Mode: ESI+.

{"title": "S1", "precursorMz": 390.3000, "peaks": [[120.0813, 100, "C8H10N+"], [166.0839, 21], [121.0848, 11], [150.0587, 9], [189.0040, 8], [148.9973, 8], [329.9832, 7], [144.9952, 7], [190.9843, 7], [121.0645, 6, "C8H9O+"], [159.0937, 6], [317.1991, 6], [160.0071, 6], [123.0446, 6, "C7H7O2+"], [137.9786, 6], [249.0098, 6], [128.9672, 5], [140.9873, 5], [120.1262, 5], [215.0020, 5], [232.0417, 5], [102.0530, 5]]}
Assignment: Likely Phe-C15:0, CCCCCCCCCCCCCCC(=O)NC(Cc1ccccc1)C(=O)O or a close isomer (C24H39NO3, [M+H]+). Likely class: Carboxylic acids and derivatives. RT = 7.8 min.
Structure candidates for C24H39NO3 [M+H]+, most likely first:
- Phe-C15:0, CCCCCCCCCCCCCCC(=O)NC(Cc1ccccc1)C(=O)O 13%
- methyl 3-phenyl-2-(tetradecanoylamino)propanoate, CCCCCCCCCCCCCC(=O)NC(Cc1ccccc1)C(=O)OC 6%
- other 81%

{"title": "S2", "precursorMz": 416.3137, "peaks": [[416.3112, 100, "precursor"], [203.1787, 32, "C15H23+"], [185.1331, 14, "C14H17+"], [95.0868, 14], [269.2275, 14], [107.0496, 13, "C7H7O+"], [175.1463, 11], [163.1111, 11, "C11H15O+"], [189.1756, 11], [171.1167, 10, "C13H15+"], [191.1040, 10, "C10H16NaO2+"], [105.0690, 10, "C8H9+"], [247.1787, 10], [132.1025, 9, "C6H14NO2+"], [202.1708, 9, "C15H22+•"], [154.0859, 8, "C8H12NO2+"], [131.0838, 8], [219.1798, 8], [369.2623, 8], [161.1317, 7, "C12H17+"], [259.2102, 7], [133.0992, 7]]}
Assignment: A weak lead: FA 18:2 amide of leucine, C24H43NO3, [M+Na]+. Another ion of the same compound would help confirm this. RT = 7.9 min

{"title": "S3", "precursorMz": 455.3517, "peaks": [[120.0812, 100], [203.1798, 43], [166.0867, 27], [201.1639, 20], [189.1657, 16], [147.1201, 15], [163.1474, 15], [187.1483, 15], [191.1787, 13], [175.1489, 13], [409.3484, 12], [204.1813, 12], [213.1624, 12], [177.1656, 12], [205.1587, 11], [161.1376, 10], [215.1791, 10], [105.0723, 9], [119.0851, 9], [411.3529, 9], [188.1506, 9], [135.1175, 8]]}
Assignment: Low-mass fragments fit 166.0867 C9H12NO2+, 135.1175 C10H15+, 120.0812 C8H10N+, 119.0851 C9H11+. Often a marker: 120.0812 (phenylalanine immonium); isomers are possible. No formula scored well. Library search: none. RT = 8.1 min

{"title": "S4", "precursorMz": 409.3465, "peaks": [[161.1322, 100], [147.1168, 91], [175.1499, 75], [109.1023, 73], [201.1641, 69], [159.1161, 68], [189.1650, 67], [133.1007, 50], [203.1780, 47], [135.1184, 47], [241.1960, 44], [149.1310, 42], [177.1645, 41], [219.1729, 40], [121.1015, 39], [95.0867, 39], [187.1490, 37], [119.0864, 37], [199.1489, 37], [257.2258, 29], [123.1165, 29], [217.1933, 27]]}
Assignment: Composition C29H45O+; not identified further. RT = 8.2 min

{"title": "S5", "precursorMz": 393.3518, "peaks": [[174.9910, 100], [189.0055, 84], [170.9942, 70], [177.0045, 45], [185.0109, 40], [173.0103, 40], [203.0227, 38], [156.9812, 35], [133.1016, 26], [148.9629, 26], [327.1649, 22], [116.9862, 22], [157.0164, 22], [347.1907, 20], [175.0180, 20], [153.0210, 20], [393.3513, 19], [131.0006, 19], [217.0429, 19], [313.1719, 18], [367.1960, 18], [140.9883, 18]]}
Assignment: Tentative composition C29H45+. This scan alone may not settle the call. Much of the strong signal is not assigned to this ion. RT = 8.2 min

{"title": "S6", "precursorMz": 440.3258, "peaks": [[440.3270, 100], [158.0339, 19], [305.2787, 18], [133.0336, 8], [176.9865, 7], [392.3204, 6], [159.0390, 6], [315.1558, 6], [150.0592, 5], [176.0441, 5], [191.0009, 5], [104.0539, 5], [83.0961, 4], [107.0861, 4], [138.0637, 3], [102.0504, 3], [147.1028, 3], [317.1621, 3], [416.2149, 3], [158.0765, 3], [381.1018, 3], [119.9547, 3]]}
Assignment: Low-mass fragments fit 107.0861 C8H11+. No formula scored well. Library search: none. RT = 8.2 min

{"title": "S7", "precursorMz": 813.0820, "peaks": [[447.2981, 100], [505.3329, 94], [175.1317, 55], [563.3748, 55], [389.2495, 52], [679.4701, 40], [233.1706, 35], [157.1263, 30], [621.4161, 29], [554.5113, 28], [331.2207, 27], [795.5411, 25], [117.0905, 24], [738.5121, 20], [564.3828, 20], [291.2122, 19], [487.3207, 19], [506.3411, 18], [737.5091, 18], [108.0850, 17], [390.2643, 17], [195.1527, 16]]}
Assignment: No formula scored well. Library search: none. RT = 9.3 min

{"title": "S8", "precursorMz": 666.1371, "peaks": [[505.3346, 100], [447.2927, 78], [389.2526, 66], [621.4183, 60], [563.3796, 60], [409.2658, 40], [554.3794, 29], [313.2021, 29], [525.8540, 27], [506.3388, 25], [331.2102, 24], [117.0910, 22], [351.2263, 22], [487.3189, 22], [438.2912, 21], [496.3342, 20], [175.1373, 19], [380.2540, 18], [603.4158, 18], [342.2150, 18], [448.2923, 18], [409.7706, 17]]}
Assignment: Low-mass fragments fit 117.0910 C6H13O2+. No formula scored well. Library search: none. RT = 10.3 min

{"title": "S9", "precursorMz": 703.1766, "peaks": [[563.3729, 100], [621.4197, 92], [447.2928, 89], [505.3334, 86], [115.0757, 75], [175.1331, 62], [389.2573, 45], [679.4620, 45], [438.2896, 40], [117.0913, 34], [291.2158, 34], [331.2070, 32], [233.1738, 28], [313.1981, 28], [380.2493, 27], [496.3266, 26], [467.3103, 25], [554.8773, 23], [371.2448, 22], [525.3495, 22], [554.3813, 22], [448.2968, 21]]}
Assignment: Low-mass fragments fit 117.0913 C6H13O2+, 115.0757 C6H11O2+. No formula scored well. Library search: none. RT = 10.6 min

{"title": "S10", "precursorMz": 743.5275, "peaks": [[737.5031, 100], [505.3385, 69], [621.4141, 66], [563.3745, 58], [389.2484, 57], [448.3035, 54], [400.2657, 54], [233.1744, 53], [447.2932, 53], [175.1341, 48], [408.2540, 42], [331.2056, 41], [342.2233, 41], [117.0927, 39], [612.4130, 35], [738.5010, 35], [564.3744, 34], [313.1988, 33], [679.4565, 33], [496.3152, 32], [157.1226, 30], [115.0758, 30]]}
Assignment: Low-mass fragments fit 157.1226 C9H17O2+, 115.0758 C6H11O2+. No formula scored well. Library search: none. RT = 11.1 min

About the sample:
Species: Mus musculus
Mass spectrometer: impact
Health: healthy
Material: caecum tissue
Extract: methanol-water (1:1)
Method: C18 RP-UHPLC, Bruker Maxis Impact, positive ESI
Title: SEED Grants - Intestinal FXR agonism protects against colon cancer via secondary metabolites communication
Tags: SEED Grants, Mouse, GNPS, Metabolomics
